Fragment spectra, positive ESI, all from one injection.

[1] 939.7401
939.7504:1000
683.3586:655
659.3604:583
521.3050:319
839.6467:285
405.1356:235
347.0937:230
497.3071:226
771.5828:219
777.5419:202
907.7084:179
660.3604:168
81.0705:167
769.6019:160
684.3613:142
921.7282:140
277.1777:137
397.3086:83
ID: Low-mass fragments fit 81.0705 C6H9+. Eluted at 10.2 min.

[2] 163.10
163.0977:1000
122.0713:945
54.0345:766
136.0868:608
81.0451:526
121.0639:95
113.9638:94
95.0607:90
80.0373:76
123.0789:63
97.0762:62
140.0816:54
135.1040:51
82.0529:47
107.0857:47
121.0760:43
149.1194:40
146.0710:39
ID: Low-mass fragments fit 95.0607 C5H7N2+, 81.0451 C4H5N2+. Eluted at 10.2 min.

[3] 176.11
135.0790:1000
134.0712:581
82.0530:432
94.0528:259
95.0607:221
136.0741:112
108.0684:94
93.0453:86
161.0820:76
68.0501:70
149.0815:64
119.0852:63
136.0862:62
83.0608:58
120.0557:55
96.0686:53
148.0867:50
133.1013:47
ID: No confident match or formula. Eluted at 10.2 min.

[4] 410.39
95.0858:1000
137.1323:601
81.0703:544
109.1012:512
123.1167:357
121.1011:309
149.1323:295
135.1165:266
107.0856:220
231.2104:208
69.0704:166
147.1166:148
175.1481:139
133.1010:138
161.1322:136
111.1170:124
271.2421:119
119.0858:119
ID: Low-mass fragments fit 161.1322 C12H17+, 149.1323 C11H17+, 147.1166 C11H15+, 137.1323 C10H17+, 135.1165 C10H15+, 133.1010 C10H13+, 123.1167 C9H15+, 119.0858 C9H11+, 111.1170 C8H15+, 109.1012 C8H13+, 107.0856 C8H11+, 95.0858 C7H11+, 81.0703 C6H9+, 69.0704 C5H9+. Eluted at 10.2 min.

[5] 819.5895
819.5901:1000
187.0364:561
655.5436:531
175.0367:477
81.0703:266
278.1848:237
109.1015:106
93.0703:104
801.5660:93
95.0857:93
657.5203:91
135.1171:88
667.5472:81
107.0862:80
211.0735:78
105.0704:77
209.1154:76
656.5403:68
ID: Low-mass fragments fit 135.1171 C10H15+, 109.1015 C8H13+, 105.0704 C8H9+, 95.0857 C7H11+, 93.0703 C7H9+, 81.0703 C6H9+. Eluted at 10.3 min.

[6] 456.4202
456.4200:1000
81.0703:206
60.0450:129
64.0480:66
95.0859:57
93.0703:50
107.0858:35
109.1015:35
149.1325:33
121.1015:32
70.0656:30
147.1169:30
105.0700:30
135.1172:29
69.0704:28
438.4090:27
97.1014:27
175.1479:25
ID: Low-mass fragments fit 149.1325 C11H17+, 147.1169 C11H15+, 135.1172 C10H15+, 109.1015 C8H13+, 107.0858 C8H11+, 105.0700 C8H9+, 97.1014 C7H13+, 95.0859 C7H11+, 93.0703 C7H9+, 81.0703 C6H9+, 70.0656 C4H8N+, 69.0704 C5H9+. Eluted at 10.3 min.

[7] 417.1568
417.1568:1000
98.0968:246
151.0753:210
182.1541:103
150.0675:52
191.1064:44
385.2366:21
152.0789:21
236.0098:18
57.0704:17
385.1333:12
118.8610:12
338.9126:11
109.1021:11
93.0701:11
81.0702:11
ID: Low-mass fragments fit 98.0968 C6H12N+, 57.0704 C4H9+. Eluted at 10.3 min.

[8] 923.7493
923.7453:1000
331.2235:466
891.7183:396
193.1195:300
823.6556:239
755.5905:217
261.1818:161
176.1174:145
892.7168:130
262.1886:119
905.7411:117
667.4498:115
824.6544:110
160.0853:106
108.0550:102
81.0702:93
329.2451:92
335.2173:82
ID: Low-mass fragments fit 81.0702 C6H9+. Eluted at 10.3 min.

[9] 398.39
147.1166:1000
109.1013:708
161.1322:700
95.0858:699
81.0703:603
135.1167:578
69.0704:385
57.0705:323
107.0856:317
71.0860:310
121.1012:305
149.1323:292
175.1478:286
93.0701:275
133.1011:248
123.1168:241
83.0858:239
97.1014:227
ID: Low-mass fragments fit 161.1322 C12H17+, 149.1323 C11H17+, 147.1166 C11H15+, 135.1167 C10H15+, 133.1011 C10H13+, 123.1168 C9H15+, 109.1013 C8H13+, 107.0856 C8H11+, 97.1014 C7H13+, 95.0858 C7H11+, 93.0701 C7H9+, 83.0858 C6H11+, 81.0703 C6H9+, 71.0860 C5H11+, 69.0704 C5H9+. Eluted at 10.3 min.

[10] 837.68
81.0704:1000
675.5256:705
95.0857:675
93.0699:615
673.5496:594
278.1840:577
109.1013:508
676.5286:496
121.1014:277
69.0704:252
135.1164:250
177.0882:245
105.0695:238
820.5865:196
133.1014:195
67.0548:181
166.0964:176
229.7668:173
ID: Low-mass fragments fit 133.1014 C10H13+, 109.1013 C8H13+, 105.0695 C8H9+, 95.0857 C7H11+, 93.0699 C7H9+, 81.0704 C6H9+, 69.0704 C5H9+, 67.0548 C5H7+. Eluted at 10.3 min.

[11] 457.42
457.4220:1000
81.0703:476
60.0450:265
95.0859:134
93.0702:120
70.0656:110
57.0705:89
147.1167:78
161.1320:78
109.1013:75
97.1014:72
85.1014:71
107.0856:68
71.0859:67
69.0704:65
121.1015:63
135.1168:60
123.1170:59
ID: Low-mass fragments fit 147.1167 C11H15+, 135.1168 C10H15+, 123.1170 C9H15+, 109.1013 C8H13+, 107.0856 C8H11+, 97.1014 C7H13+, 95.0859 C7H11+, 93.0702 C7H9+, 85.1014 C6H13+, 81.0703 C6H9+, 71.0859 C5H11+, 70.0656 C4H8N+, 69.0704 C5H9+. Commonly read as 70.0656 (proline immonium), though other structures fit. Eluted at 10.3 min.

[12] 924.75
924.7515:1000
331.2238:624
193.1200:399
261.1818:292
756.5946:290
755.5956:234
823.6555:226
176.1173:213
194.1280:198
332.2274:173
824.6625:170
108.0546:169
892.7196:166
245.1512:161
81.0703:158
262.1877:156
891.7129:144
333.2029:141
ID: Low-mass fragments fit 81.0703 C6H9+. Eluted at 10.3 min.

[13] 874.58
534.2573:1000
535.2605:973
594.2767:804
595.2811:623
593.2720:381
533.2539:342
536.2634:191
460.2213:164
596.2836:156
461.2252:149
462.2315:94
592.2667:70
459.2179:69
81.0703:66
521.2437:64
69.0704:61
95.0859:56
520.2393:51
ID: Low-mass fragments fit 95.0859 C7H11+, 81.0703 C6H9+, 69.0704 C5H9+. Eluted at 10.4 min.

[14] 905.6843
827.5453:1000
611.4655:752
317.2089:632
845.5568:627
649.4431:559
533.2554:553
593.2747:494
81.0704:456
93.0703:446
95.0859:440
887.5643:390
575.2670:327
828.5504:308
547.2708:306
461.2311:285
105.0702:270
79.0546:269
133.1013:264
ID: Low-mass fragments fit 133.1013 C10H13+, 105.0702 C8H9+, 95.0859 C7H11+, 93.0703 C7H9+, 81.0704 C6H9+, 79.0546 C6H7+. Eluted at 10.4 min.

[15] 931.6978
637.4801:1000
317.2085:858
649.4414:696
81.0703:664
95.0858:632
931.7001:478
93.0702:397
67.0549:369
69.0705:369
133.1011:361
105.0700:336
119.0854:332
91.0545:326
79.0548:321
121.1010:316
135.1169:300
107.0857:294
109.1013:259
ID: Low-mass fragments fit 135.1169 C10H15+, 133.1011 C10H13+, 119.0854 C9H11+, 109.1013 C8H13+, 107.0857 C8H11+, 105.0700 C8H9+, 95.0858 C7H11+, 93.0702 C7H9+, 91.0545 C7H7+, 81.0703 C6H9+, 79.0548 C6H7+, 69.0705 C5H9+. Commonly read as 91.0545 (benzyl or tropylium), though other structures fit. Eluted at 10.4 min.

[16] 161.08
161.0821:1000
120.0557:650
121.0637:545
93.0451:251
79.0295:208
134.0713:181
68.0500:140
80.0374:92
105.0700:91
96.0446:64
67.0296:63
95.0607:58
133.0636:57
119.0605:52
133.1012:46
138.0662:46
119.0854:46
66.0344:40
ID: Low-mass fragments fit 96.0446 C5H6NO+, 95.0607 C5H7N2+, 93.0451 C5H5N2+, 79.0295 C4H3N2+, 68.0500 C4H6N+, 67.0296 C3H3N2+, 66.0344 C4H4N+. Eluted at 10.4 min.

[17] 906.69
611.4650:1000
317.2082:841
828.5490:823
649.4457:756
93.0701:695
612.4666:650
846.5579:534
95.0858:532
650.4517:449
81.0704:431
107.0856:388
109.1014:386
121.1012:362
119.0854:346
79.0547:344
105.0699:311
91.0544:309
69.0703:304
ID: Tentative composition C55H94NaO8+. Eluted at 10.5 min.

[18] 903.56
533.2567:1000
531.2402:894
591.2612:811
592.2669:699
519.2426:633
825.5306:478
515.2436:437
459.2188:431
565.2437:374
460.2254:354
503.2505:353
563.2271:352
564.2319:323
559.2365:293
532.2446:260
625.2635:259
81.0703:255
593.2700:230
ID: Low-mass fragments fit 81.0703 C6H9+. Eluted at 10.5 min.

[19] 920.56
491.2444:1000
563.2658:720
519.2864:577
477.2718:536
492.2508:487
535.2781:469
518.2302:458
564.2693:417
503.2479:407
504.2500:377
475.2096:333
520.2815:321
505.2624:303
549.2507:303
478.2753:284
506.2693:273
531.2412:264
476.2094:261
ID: Tentative composition C55H75N4O8+. What was isolated is the M+1 isotope of that ion. Eluted at 10.5 min.

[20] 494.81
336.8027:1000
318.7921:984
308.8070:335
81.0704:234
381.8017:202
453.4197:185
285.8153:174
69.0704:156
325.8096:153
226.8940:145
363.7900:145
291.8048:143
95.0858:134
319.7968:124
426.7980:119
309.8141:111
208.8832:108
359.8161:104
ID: Likely inorganic or metal-containing ion. Eluted at 10.5 min.

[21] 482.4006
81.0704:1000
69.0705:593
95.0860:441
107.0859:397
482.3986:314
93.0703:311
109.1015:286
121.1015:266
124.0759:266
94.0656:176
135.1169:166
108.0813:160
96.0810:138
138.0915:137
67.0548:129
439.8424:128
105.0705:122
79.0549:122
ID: Low-mass fragments fit 138.0915 C8H12NO+, 135.1169 C10H15+, 124.0759 C7H10NO+, 109.1015 C8H13+, 108.0813 C7H10N+, 107.0859 C8H11+, 96.0810 C6H10N+, 95.0860 C7H11+, 94.0656 C6H8N+, 93.0703 C7H9+, 81.0704 C6H9+, 67.0548 C5H7+. Eluted at 10.5 min.

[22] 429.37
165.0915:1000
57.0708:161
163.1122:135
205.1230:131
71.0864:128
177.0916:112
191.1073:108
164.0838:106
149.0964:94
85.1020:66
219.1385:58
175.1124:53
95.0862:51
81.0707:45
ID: Low-mass fragments fit 165.0915 C10H13O2+, 163.1122 C11H15O+, 149.0964 C10H13O+. Eluted at 10.5 min.

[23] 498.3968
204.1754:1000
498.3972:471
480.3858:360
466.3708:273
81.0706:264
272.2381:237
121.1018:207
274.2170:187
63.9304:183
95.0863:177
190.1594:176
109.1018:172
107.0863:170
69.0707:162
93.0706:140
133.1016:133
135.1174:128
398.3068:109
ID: Low-mass fragments fit 135.1174 C10H15+, 133.1016 C10H13+, 109.1018 C8H13+. Eluted at 10.5 min.

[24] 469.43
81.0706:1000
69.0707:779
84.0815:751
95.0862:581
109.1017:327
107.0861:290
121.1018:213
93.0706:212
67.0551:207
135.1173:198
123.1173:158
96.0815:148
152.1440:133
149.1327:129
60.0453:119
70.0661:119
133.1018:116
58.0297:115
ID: Low-mass fragments fit 152.1440 C10H18N+, 149.1327 C11H17+, 135.1173 C10H15+, 133.1018 C10H13+, 123.1173 C9H15+, 109.1017 C8H13+, 107.0861 C8H11+. Eluted at 10.5 min.

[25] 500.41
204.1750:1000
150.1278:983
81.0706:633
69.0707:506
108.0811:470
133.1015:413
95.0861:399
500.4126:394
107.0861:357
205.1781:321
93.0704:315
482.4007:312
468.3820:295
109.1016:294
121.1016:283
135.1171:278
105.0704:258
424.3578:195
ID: Low-mass fragments fit 150.1278 C10H16N+, 135.1171 C10H15+, 133.1015 C10H13+, 109.1016 C8H13+, 108.0811 C7H10N+, 107.0861 C8H11+, 105.0704 C8H9+, 95.0861 C7H11+, 93.0704 C7H9+. Eluted at 10.5 min.

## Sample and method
Sample origin: Euphorbiaceae
Mass spectrometer: Q-Exactive Plus
Preparation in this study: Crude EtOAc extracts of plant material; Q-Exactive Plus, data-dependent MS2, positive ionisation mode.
Material: plant crude extract
Setting: New Caledonia
Extract: ethyl acetate
Method: Q-Exactive Plus, ddMS2, positive mode
Dataset: New Caledonian Euphorbiaceae part1
